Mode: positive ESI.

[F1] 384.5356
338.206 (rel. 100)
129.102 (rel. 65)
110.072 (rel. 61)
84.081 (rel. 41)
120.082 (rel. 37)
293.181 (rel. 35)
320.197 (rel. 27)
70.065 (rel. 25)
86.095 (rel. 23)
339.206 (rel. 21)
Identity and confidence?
Fragments with one fitting formula: 120.082 C8H10N+, 84.081 C5H10N+, 70.065 C4H8N+. Formula: undetermined. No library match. Eluted at 3.3 min.

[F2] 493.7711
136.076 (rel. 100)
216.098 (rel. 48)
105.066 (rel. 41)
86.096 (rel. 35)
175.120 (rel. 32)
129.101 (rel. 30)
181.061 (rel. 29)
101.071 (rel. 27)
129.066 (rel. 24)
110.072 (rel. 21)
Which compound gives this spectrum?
Fragments with one fitting formula: 136.076 C8H10NO+, 129.066 C5H9N2O2+, 105.066 C3H9N2O2+, 101.071 C4H9N2O+, 86.096 C5H12N+. Formula: undetermined. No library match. Eluted at 3.2 min.

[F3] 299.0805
137.045 (rel. 100) <C5H5N4O+ loss of C6H10O3S>
136.062 (rel. 89) <C7H8N2O+•>
145.031 (rel. 46)
75.026 (rel. 39) <C3H7S+>
163.042 (rel. 38) <C6H11O3S+ loss of C5H4N4O>
97.029 (rel. 33) <C5H5O2+>
103.022 (rel. 18) <C4H7OS+ loss of C7H8N4O3>
129.101 (rel. 9)
192.122 (rel. 9)
138.047 (rel. 8)
What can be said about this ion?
[M+H]+ of C11H14N4O4S; probably 5'-Methylthioinosine, CSCC1OC(n2cnc3c(=O)[nH]cnc32)C(O)C1O or a near isomer. (p = 0.88). Eluted at 3.2 min.
Candidates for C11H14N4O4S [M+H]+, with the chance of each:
  5'-Methylthioinosine, CSCC1OC(n2cnc3c(=O)[nH]cnc32)C(O)C1O, p=37%
  other, p=63%

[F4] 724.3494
724.347 (rel. 100) <C32H50N7O12+ precursor>
625.283 (rel. 26) <C27H41N6O11+ loss of C5H9NO>
169.134 (rel. 17) <C9H17N2O+>
173.094 (rel. 16) <C10H11N3+•>
442.231 (rel. 14) <C19H32N5O7+>
543.277 (rel. 13) <C23H39N6O9+ loss of C9H11NO3>
284.160 (rel. 12) <C13H22N3O4+>
626.275 (rel. 12)
325.152 (rel. 12)
197.128 (rel. 11) <C10H17N2O2+>
What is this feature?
Ion C32H50N7O12+, likely [M+H]+ of C32H49N7O12; structure open. A better scan would help confirm this. (p = 0.83). Eluted at 3.3 min.
Candidates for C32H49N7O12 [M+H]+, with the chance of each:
  CC(C)C(N)C(=O)N1CCCC1C(=O)NC(CO)C(=O)NCC(=O)NC(C(=O)NC(C(=O)NC(Cc1ccc(O)cc1)C(=O)O)C(C)O)C(C)O (in silico), p=15%
  other, p=85%

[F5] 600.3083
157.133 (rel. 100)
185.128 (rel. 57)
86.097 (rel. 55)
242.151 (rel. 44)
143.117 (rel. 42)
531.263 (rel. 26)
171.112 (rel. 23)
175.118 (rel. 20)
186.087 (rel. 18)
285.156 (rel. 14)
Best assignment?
Fragments with one fitting formula: 86.097 C5H12N+. Formula: undetermined. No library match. Eluted at 3.3 min.

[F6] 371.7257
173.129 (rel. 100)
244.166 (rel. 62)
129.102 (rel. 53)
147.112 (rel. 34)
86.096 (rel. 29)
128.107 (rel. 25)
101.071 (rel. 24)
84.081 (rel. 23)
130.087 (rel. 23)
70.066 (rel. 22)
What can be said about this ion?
Fragments with one fitting formula: 128.107 C7H14NO+, 101.071 C4H9N2O+, 86.096 C5H12N+, 84.081 C5H10N+. Formula: undetermined. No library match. Eluted at 3.2 min.

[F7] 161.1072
144.081 (rel. 100) <C10H10N+ loss of NH3>
143.073 (rel. 47) <C10H9N+•>
117.069 (rel. 23) <C9H9+ loss of CH4N2>
115.054 (rel. 19) <C9H7+ loss of CH6N2>
145.083 (rel. 11)
155.060 (rel. 6)
91.055 (rel. 6) <C7H7+ loss of C3H6N2>
127.054 (rel. 5)
103.054 (rel. 5) <C8H7+ loss of C2H6N2>
128.053 (rel. 4)
Which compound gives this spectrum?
[M+H]+ of C10H12N2, probably Tryptamine, NCCc1c[nH]c2ccccc12. Likely class: Indoles and derivatives. (p = 0.83). Eluted at 3.0 min.
Candidates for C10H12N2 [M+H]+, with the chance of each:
  Tryptamine, NCCc1c[nH]c2ccccc12, p=83%
  other, p=17%

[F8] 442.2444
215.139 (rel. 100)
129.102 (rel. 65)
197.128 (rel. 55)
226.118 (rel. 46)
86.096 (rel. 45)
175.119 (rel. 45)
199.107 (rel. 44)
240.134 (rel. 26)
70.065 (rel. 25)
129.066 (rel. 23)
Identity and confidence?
Fragments with one fitting formula: 129.066 C5H9N2O2+, 86.096 C5H12N+, 70.065 C4H8N+. Formula candidates: C23H32N5O4+ (score 0.17, explains 89%). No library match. Eluted at 3.2 min.

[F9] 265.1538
120.080 (rel. 100) <C8H10N+ loss of C6H11NO3>
72.081 (rel. 28) <C4H10N+ loss of C10H11NO3>
166.085 (rel. 14) <C9H12NO2+ loss of C5H9NO>
121.083 (rel. 10)
103.053 (rel. 7)
116.070 (rel. 7) <C5H10NO2+ loss of C9H11NO>
149.059 (rel. 4)
110.072 (rel. 3)
73.084 (rel. 3)
131.049 (rel. 2)
What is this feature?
Ion C14H21N2O3+, likely [M+H]+ of C14H20N2O3; structure open. (p = 0.98). Eluted at 3.3 min.
Candidates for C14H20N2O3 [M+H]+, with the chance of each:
  Valylphenylalanine, CC(C)C(N)C(=O)NC(Cc1ccccc1)C(=O)O, p=10%
  other, p=90%

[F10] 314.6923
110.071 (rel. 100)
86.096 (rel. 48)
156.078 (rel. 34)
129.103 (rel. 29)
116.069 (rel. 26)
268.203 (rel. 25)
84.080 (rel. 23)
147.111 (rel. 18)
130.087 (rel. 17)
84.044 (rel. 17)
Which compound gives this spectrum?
Fragments with one fitting formula: 110.071 C5H8N3+, 86.096 C5H12N+, 84.044 C4H6NO+. Formula: undetermined. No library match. Eluted at 3.1 min.

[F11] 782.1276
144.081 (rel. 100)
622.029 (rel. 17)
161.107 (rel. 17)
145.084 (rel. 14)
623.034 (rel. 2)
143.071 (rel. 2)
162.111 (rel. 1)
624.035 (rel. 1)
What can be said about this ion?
Fragments with one fitting formula: 161.107 C10H13N2+, 144.081 C10H10N+. Formula: undetermined. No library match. Eluted at 3.0 min.

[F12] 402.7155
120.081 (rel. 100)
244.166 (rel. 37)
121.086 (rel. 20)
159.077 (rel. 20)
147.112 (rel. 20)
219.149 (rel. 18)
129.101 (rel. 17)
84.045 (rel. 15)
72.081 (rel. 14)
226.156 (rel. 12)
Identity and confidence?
Fragments with one fitting formula: 147.112 C6H15N2O2+, 120.081 C8H10N+, 84.045 C4H6NO+, 72.081 C4H10N+. Formula: undetermined. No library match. Eluted at 3.1 min.

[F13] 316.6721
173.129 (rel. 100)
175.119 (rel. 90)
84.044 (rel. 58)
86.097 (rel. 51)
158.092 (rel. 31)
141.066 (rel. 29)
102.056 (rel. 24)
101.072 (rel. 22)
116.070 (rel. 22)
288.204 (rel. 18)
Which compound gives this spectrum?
Fragments with one fitting formula: 116.070 C5H10NO2+, 102.056 C4H8NO2+, 86.097 C5H12N+, 84.044 C4H6NO+. Formula: undetermined. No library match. Eluted at 2.9 min.

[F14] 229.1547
184.133 (rel. 100) <C10H18NO2+ loss of CH3NO>
166.123 (rel. 55) <C10H16NO+ loss of CH5NO2>
116.070 (rel. 51) <C5H10NO2+ loss of C6H11NO>
72.081 (rel. 22) <C4H10N+ loss of C7H11NO3>
86.096 (rel. 22) <C5H12N+ loss of C6H9NO3>
144.081 (rel. 13) <C10H10N+ loss of CH11NO3>
70.067 (rel. 12)
168.080 (rel. 10)
148.112 (rel. 9) <C10H14N+ loss of CH7NO3>
185.137 (rel. 8)
Identity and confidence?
Ion C11H21N2O3+, likely [M+H]+ of C11H20N2O3; structure open. Likely class: Carboxylic acids and derivatives. (p = 0.83). Eluted at 3.1 min.

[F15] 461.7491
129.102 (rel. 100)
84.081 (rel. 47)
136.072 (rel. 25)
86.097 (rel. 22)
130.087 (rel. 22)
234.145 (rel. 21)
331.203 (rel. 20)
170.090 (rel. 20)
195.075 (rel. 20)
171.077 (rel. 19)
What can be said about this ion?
Fragments with one fitting formula: 130.087 C6H12NO2+, 86.097 C5H12N+, 84.081 C5H10N+. Formula: undetermined. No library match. Eluted at 3.1 min.

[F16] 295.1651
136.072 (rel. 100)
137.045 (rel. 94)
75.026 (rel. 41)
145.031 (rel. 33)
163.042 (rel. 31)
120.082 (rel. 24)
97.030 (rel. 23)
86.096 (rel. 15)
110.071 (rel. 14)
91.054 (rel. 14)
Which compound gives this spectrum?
Composition C15H23N2O4+; not identified further. A better scan would help confirm this. Eluted at 3.2 min.

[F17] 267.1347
120.080 (rel. 100) <C8H10N+ loss of C5H9NO4>
110.072 (rel. 58)
166.088 (rel. 20)
176.083 (rel. 18) <C11H12O2+•>
86.097 (rel. 16) <C5H12N+ loss of C8H7NO4>
122.071 (rel. 16)
175.121 (rel. 14)
84.046 (rel. 12)
84.080 (rel. 12) <C5H10N+ loss of C8H9NO4>
221.104 (rel. 10) <C12H15NO3+•>
Identity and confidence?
[M+H]+ of C13H18N2O4; a weak lead is H-Thr-Phe-OH, CC(O)C(N)C(=O)NC(Cc1ccccc1)C(=O)O or something close to it. (p = 0.57). Eluted at 3.0 min.
Candidates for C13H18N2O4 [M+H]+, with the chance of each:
  H-Thr-Phe-OH, CC(O)C(N)C(=O)NC(Cc1ccccc1)C(=O)O, p=21%
  other, p=79%

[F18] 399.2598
187.108 (rel. 100) <C8H15N2O3+>
86.095 (rel. 27)
120.079 (rel. 21)
70.065 (rel. 21) <C4H8N+>
188.111 (rel. 17)
185.165 (rel. 16) <C10H21N2O+>
110.071 (rel. 15) <C5H8N3+>
116.071 (rel. 12) <C5H10NO2+>
84.081 (rel. 11) <C5H10N+>
175.118 (rel. 10) <C6H15N4O2+>
What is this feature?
Tentative composition C19H35N4O5+. (p = 0.54). Eluted at 3.2 min.

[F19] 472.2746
187.107 (rel. 100) <C8H15N2O3+>
159.113 (rel. 36) <C7H15N2O2+>
188.109 (rel. 16)
86.097 (rel. 14) <C5H12N+>
70.064 (rel. 11) <C4H8N+>
173.089 (rel. 10)
129.102 (rel. 9) <C6H13N2O+>
72.080 (rel. 8) <C4H10N+>
116.072 (rel. 7)
286.175 (rel. 7) <C13H24N3O4+ loss of C8H14N2O3>
What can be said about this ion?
Tentative composition C21H38N5O7+. (p = 0.53). Eluted at 3.3 min.

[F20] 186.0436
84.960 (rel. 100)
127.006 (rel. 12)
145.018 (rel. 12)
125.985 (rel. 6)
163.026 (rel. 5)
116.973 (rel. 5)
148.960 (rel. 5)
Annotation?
Reads as calcium adduct ion (CaC6H12NO3+). (p = 0.84). Eluted at 2.3 min.

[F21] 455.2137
223.071 (rel. 100) <C10H11N2O4+>
195.076 (rel. 68) <C9H11N2O3+>
116.071 (rel. 15) <C5H10NO2+>
224.075 (rel. 12)
196.080 (rel. 9)
294.144 (rel. 8) <C14H20N3O4+ loss of C6H11NO4>
322.139 (rel. 5) <C15H20N3O5+ loss of C5H11NO3>
122.060 (rel. 4) <C7H8NO+>
232.145 (rel. 4)
295.147 (rel. 3)
What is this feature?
Tentative composition C20H31N4O8+. Another ion of the same compound would help confirm this. (p = 0.55). Eluted at 3.1 min.

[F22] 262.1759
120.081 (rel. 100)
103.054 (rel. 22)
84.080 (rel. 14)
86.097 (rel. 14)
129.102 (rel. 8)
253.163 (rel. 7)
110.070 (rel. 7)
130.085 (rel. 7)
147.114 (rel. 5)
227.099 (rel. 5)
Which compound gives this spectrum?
Fragments with one fitting formula: 86.097 C5H12N+, 84.080 C5H10N+. Formula candidates: C11H24N3O4+ (score 0.36, explains 57%). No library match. Eluted at 3.2 min.

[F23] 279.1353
136.076 (rel. 100) <C8H10NO+ loss of C6H9NO3>
120.081 (rel. 78) <C8H10N+ loss of C6H9NO4>
116.071 (rel. 39) <C5H10NO2+ loss of C9H9NO2>
91.055 (rel. 28) <C7H7+ loss of C7H12N2O4>
119.049 (rel. 26) <C8H7O+ loss of C6H12N2O3>
132.066 (rel. 25) <C5H10NO3+ loss of C9H9NO>
110.071 (rel. 16)
121.084 (rel. 12)
84.081 (rel. 11) <C5H10N+ loss of C9H9NO4>
70.066 (rel. 10) <C4H8N+>
Annotation?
[M+H]+ of C14H18N2O4; a weak lead is tyrosyl-proline, NC(Cc1ccc(O)cc1)C(=O)N1CCCC1C(=O)O or something close to it. (p = 0.53). Eluted at 2.9 min.
Candidates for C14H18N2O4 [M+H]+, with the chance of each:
  tyrosyl-proline, NC(Cc1ccc(O)cc1)C(=O)N1CCCC1C(=O)O, p=53%
  NC(Cc1ccccc1)C(=O)N1CC(O)CC1C(=O)O, p=4%
  other, p=43%

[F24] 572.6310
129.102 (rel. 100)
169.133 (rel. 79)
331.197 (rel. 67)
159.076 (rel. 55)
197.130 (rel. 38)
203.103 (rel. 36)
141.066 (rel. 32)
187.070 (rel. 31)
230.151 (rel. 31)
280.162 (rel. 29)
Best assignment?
Fragments with one fitting formula: 159.076 C6H11N2O3+, 129.102 C6H13N2O+. Formula: undetermined. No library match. Eluted at 3.2 min.

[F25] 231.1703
184.133 (rel. 100) <C10H18NO2+ loss of CH5NO>
166.123 (rel. 62) <C10H16NO+ loss of CH7NO2>
86.097 (rel. 54) <C5H12N+ loss of C6H11NO3>
116.069 (rel. 22)
84.081 (rel. 18) <C5H10N+ loss of C6H13NO3>
167.125 (rel. 13)
185.136 (rel. 13)
72.082 (rel. 10)
138.127 (rel. 8) <C9H16N+ loss of C2H7NO3>
130.085 (rel. 8)
Annotation?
Ion C11H23N2O3+, likely [M+H]+ of C11H22N2O3; structure open. A better scan would help confirm this. (p = 0.76). Eluted at 3.0 min.

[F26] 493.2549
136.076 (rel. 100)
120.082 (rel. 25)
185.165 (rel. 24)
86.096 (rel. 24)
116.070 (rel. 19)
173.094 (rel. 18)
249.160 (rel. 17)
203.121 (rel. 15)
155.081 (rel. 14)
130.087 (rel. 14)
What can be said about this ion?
Fragments with one fitting formula: 136.076 C8H10NO+, 116.070 C5H10NO2+, 86.096 C5H12N+. Formula: undetermined. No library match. Eluted at 3.3 min.

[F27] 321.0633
110.070 (rel. 100)
156.077 (rel. 77) <C6H10N3O2+ loss of C5H4NNaO2S>
201.087 (rel. 47) <C8H13N2O4+ loss of C3HN2NaS>
86.096 (rel. 46) <C5H12N+>
147.113 (rel. 42)
173.093 (rel. 38) <C7H13N2O3+ loss of C4HN2NaOS>
130.087 (rel. 37) <C6H12NO2+ loss of C5H2N3NaO2S>
129.103 (rel. 37)
84.080 (rel. 36) <C5H10N+>
196.145 (rel. 21)
Annotation?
[M+Na]+ of C11H14N4O4S, probably 5'-Methylthioinosine, CSCC1OC(n2cnc3c(=O)[nH]cnc32)C(O)C1O. Another ion of the same compound would help confirm this. (p = 0.72). Eluted at 3.2 min.

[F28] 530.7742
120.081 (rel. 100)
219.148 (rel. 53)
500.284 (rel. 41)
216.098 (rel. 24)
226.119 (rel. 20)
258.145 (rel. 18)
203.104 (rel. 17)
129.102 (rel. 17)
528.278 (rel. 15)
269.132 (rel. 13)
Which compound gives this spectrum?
Fragments with one fitting formula: 120.081 C8H10N+. Formula: undetermined. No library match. Eluted at 3.1 min.

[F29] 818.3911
818.391 (rel. 100) <C38H56N7O13+ precursor>
558.276 (rel. 57) <C24H40N5O10+>
655.329 (rel. 27)
233.130 (rel. 25)
559.280 (rel. 19)
261.122 (rel. 16)
136.075 (rel. 16) <C8H10NO+>
231.134 (rel. 11)
656.331 (rel. 7)
328.151 (rel. 7)
What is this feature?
Tentative composition C38H56N7O13+. (p = 0.64). Eluted at 3.3 min.

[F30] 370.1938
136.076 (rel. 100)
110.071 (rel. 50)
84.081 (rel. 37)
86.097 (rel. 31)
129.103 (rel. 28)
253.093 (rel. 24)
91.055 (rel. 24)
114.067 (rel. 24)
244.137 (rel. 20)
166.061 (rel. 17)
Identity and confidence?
Fragments with one fitting formula: 136.076 C8H10NO+, 129.103 C6H13N2O+, 110.071 C5H8N3+, 91.055 C7H7+, 86.097 C5H12N+, 84.081 C5H10N+. Formula: undetermined. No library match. Eluted at 3.3 min.

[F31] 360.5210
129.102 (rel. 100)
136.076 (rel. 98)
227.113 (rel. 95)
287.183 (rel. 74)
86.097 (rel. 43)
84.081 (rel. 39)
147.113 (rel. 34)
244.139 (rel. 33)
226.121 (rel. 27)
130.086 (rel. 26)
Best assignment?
Fragments with one fitting formula: 136.076 C8H10NO+, 130.086 C6H12NO2+, 86.097 C5H12N+, 84.081 C5H10N+. Formula: undetermined. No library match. Eluted at 3.1 min.

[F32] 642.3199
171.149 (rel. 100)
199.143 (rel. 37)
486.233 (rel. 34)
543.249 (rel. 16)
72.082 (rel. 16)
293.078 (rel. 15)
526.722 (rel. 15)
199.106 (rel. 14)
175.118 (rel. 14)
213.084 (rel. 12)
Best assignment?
Formula: undetermined. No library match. Eluted at 3.2 min.

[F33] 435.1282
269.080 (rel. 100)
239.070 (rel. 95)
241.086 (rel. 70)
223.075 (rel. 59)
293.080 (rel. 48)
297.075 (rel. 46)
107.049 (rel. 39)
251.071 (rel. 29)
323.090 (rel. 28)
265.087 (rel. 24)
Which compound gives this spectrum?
Fragments with one fitting formula: 107.049 C7H7O+. Formula: undetermined. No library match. Eluted at 3.3 min.

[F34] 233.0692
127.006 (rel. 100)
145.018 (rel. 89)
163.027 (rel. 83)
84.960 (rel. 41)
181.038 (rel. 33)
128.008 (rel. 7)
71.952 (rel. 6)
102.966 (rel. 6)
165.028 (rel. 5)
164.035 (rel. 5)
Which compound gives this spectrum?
Reads as calcium adduct ion (CaC8H17O5+). (p = 0.85). Eluted at 2.4 min.

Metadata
Organism or sample type: Acinonyx jubatus
Mass spectrometer: maXis
This injection: material: feces; method: C18 positive ESI maXis; health: unhealthy; time: Day 15
Dataset: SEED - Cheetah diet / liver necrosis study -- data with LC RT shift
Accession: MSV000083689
